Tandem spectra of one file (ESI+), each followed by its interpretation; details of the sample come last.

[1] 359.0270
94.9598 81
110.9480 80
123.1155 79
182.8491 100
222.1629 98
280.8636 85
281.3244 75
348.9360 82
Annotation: Reads as inorganic or metal-containing ion. Confidence 0.65. Retention 50.6 min.

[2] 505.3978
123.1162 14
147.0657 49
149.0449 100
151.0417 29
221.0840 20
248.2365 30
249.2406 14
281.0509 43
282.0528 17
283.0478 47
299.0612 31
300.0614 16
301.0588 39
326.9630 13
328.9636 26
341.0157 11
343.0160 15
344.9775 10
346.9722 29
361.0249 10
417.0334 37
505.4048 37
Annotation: Small ions: 123.1162 C9H15+. Formula: undetermined. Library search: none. Retention 51.2 min.

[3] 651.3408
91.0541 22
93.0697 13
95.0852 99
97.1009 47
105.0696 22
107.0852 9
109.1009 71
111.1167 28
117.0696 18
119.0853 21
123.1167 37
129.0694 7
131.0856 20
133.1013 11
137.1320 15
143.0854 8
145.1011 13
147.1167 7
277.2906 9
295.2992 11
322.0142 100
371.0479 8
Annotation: Small ions: 147.1167 C11H15+, 145.1011 C11H13+, 143.0854 C11H11+, 137.1320 C10H17+, 133.1013 C10H13+, 131.0856 C10H11+, 129.0694 C10H9+, 123.1167 C9H15+, 119.0853 C9H11+, 117.0696 C9H9+, 111.1167 C8H15+, 109.1009 C8H13+, 107.0852 C8H11+, 105.0696 C8H9+, 97.1009 C7H13+, 95.0852 C7H11+, 93.0697 C7H9+, 91.0541 C7H7+. Formula: undetermined. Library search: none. Retention 51.6 min.

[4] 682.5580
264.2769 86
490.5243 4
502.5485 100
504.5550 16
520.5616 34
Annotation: Tentative composition C40H76NO7+. A better scan would help confirm this. Retention 52.3 min.

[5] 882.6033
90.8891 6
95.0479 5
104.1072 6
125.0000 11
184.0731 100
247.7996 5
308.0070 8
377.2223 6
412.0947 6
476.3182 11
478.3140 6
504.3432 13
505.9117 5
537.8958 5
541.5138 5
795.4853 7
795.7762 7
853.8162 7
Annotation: Tentative composition C45H89NO13P+. This ion alone may not settle the call. Confidence 0.59. Retention 52.6 min.
Annotated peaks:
125.0000 = C2H6O4P+
184.0731 = C5H15NO4P+
377.2223 = C22H34O3P+
504.3432 = C26H51NO6P+

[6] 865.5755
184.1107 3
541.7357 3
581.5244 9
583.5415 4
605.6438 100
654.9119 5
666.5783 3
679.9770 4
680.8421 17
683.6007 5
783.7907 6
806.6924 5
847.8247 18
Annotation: Tentative composition C45H86O13P+. This ion alone may not settle the call. Much of the strong signal is not assigned to this ion. Retention 52.8 min.

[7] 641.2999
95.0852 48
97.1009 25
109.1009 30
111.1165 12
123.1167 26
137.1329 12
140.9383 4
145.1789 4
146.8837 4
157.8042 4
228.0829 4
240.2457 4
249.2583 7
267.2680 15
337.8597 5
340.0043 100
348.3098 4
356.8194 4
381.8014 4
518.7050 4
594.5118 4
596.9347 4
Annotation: Small ions: 137.1329 C10H17+, 123.1167 C9H15+, 111.1165 C8H15+, 109.1009 C8H13+, 97.1009 C7H13+, 95.0852 C7H11+. Formula: undetermined. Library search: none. Retention 52.9 min.

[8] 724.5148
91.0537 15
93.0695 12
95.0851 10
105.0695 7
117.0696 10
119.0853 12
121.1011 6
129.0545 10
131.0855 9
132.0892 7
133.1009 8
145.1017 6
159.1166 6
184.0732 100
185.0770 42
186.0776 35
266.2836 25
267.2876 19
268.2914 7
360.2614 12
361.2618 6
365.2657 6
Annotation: Tentative composition C41H73NO7P+. What was isolated is the M+2 isotope of that ion. Confidence 0.74. Retention 53.1 min.

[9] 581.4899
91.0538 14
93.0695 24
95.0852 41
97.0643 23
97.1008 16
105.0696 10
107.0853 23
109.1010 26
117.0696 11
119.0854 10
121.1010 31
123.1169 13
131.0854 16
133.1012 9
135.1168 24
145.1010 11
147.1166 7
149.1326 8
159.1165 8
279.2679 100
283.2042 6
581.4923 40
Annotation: Tentative composition C39H65O3+. Retention 53.3 min.
Annotated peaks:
91.0538 = C7H7+
93.0695 = C7H9+
95.0852 = C7H11+
97.0643 = C6H9O+
97.1008 = C7H13+
105.0696 = C8H9+
107.0853 = C8H11+
109.1010 = C8H13+
117.0696 = C9H9+
119.0854 = C9H11+
121.1010 = C9H13+
123.1169 = C9H15+
131.0854 = C10H11+
133.1012 = C10H13+
135.1168 = C10H15+
145.1010 = C11H13+
147.1166 = C11H15+
149.1326 = C11H17+
159.1165 = C12H15+
279.2679 = C19H35O+
581.4923 = C39H65O3+ (precursor)

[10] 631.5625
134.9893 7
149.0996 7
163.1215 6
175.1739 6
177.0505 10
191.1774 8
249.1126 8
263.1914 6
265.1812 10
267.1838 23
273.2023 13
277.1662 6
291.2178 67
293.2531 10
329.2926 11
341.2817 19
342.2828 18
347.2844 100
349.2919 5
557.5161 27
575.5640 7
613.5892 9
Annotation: The ion is C41H75O4+. A better scan would help confirm this. Much of the strong signal is not assigned to this ion. Retention 53.4 min.

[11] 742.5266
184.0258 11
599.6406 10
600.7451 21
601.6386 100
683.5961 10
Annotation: Tentative composition C41H75NO8P+. What was isolated is the M+2 isotope of that ion. Retention 53.5 min.

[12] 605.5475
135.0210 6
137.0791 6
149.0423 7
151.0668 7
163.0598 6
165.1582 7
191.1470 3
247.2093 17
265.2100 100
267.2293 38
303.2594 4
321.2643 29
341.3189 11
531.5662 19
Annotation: Tentative composition C39H73O4+. A better scan would help confirm this. Retention 53.6 min.

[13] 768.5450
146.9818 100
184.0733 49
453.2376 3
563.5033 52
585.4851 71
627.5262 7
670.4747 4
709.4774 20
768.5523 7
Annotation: Tentative composition C41H80NNaO8P+. Confidence 0.74. Retention 53.7 min.
Annotated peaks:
146.9818 = C2H5NaO4P+
563.5033 = C36H67O4+
709.4774 = C38H71NaO8P+ loss of C3H9N
768.5523 = C41H80NNaO8P+ (precursor)

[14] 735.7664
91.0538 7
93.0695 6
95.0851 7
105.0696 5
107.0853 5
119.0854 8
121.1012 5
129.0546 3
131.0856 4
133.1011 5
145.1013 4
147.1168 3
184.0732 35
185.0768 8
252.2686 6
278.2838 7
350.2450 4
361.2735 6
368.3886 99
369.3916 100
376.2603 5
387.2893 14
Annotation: Possibly a dimer of the ion at 368.3886. Small ions: 133.1011 C10H13+, 119.0854 C9H11+, 107.0853 C8H11+, 95.0851 C7H11+, 93.0695 C7H9+, 91.0538 C7H7+. Formula: undetermined. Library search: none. Retention 54.1 min.

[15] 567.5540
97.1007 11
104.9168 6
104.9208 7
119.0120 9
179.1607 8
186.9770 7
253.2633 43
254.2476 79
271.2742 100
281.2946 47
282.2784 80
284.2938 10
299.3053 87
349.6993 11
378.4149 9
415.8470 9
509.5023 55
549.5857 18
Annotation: Reads as inorganic or metal-containing ion. A better scan would help confirm this. Confidence 0.78. Retention 54.2 min.

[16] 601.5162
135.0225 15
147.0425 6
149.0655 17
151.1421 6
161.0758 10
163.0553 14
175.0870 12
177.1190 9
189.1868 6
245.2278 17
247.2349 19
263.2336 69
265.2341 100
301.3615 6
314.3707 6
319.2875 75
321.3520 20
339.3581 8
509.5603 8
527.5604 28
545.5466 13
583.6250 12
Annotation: Tentative composition C39H69O4+. Much of the strong signal is not assigned to this ion. Retention 54.2 min.

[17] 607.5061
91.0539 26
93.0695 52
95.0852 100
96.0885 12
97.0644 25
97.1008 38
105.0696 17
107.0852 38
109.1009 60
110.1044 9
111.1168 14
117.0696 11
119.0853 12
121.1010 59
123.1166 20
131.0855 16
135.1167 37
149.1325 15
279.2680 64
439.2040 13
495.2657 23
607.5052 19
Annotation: Tentative composition C41H67O3+. Retention 54.6 min.
Annotated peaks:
91.0539 = C7H7+
93.0695 = C7H9+
95.0852 = C7H11+
97.0644 = C6H9O+
97.1008 = C7H13+
105.0696 = C8H9+
107.0852 = C8H11+
109.1009 = C8H13+
111.1168 = C8H15+
117.0696 = C9H9+
119.0853 = C9H11+
121.1010 = C9H13+
123.1166 = C9H15+
131.0855 = C10H11+
135.1167 = C10H15+
149.1325 = C11H17+
279.2680 = C19H35O+
607.5052 = C41H67O3+ (precursor)

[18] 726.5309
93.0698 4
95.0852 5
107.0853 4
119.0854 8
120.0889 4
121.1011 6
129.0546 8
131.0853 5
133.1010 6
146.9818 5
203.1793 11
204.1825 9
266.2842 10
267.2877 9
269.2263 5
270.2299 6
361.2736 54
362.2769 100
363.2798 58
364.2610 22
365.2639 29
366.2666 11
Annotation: Tentative composition C41H75NO7P+. What was isolated is the M+2 isotope of that ion. Confidence 0.54. Retention 55.2 min.

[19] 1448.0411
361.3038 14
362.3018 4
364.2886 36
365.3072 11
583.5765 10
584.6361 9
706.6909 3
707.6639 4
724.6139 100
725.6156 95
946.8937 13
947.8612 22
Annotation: The ion is C82H149N2O14P2+. This ion alone may not settle the call. Much of the strong signal is not assigned to this ion. Retention 55.3 min.

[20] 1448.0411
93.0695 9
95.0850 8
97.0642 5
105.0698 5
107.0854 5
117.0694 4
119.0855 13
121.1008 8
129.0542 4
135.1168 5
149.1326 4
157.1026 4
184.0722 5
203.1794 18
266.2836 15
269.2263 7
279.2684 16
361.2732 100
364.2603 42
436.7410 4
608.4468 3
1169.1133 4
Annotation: A weak lead: PE O-36:5, C41H74NO7P, [2M+H]+. This ion alone may not settle the call. Confidence 0.51. Retention 55.3 min.
Annotated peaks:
93.0695 = C7H9+
95.0850 = C7H11+
97.0642 = C6H9O+
105.0698 = C8H9+
107.0854 = C8H11+
117.0694 = C9H9+
119.0855 = C9H11+
121.1008 = C9H13+
129.0542 = C6H9O3+
135.1168 = C10H15+
149.1326 = C11H17+
203.1794 = C15H23+
266.2836 = C18H36N+
279.2684 = C19H35O+
361.2732 = C23H37O3+
364.2603 = C18H39NO4P+
1169.1133 = C76H146NO6+

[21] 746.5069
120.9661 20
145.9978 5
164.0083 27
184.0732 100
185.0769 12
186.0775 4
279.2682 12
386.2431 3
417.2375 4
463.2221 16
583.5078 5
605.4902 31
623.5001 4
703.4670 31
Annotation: Tentative composition C41H74NNaO7P+. Confidence 0.72. Retention 55.4 min.
Annotated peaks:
145.9978 = C2H6NNaO3P+
164.0083 = C2H8NNaO4P+
279.2682 = C19H35O+
417.2375 = C19H39NaO6P+
463.2221 = C23H37NaO6P+
605.4902 = C39H66NaO3+ loss of C2H8NO4P
703.4670 = C39H69NaO7P+ loss of C2H5N

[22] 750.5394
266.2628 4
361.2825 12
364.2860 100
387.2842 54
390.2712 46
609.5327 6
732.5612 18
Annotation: Tentative composition C43H77NO7P+. Retention 55.5 min.

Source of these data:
Organism or sample type: Homo sapiens
MS platform: LTQ Orbitrap Velos
Study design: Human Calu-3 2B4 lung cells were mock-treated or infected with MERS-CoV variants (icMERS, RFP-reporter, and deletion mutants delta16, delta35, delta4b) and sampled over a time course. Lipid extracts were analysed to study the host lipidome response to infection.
Time: 7 hours
Material: Calu-3 2B4 cells
Treatment: MERS-CoV delta35 mutant infection
Method: lipidomics, positive mode
Data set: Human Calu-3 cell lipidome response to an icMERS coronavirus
